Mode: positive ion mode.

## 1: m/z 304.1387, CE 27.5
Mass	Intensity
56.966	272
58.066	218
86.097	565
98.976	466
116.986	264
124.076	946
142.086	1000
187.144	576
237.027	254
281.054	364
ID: The ion is C13H22NO7+. Much of the strong signal is not assigned to this ion.

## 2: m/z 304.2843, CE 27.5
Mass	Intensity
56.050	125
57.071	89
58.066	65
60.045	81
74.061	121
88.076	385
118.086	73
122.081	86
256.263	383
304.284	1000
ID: [M+H]+ of C17H37NO3; a weak lead is N,N-bis(2-hydroxyethyl)tridecan-1-amine oxide, CCCCCCCCCCCCC[N+]([O-])(CCO)CCO or something close to it. Class: Organonitrogen compounds.
Candidates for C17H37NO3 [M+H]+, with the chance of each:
  N,N-bis(2-hydroxyethyl)tridecan-1-amine oxide, CCCCCCCCCCCCC[N+]([O-])(CCO)CCO 55%
  other 45%
Peak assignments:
  m/z 56.050 C3H6N+
  m/z 57.071 C4H9+
  m/z 58.066 C3H8N+
  m/z 60.045 C2H6NO+
  m/z 74.061 C3H8NO+
  m/z 88.076 C4H10NO+
  m/z 118.086 C5H12NO2+
  m/z 122.081 C4H12NO3+
  m/z 256.263 C16H34NO+ (loss of CH4O2)
  m/z 304.284 C17H38NO3+ precursor

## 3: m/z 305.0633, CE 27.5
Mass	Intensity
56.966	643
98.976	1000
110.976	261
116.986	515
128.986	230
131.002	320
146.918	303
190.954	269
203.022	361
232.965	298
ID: Likely calcium adduct ion: CaC6H19NO10+.

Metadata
Species named by the depositors: Aconitum carmichaelii
Instrument: Q Exactive
Data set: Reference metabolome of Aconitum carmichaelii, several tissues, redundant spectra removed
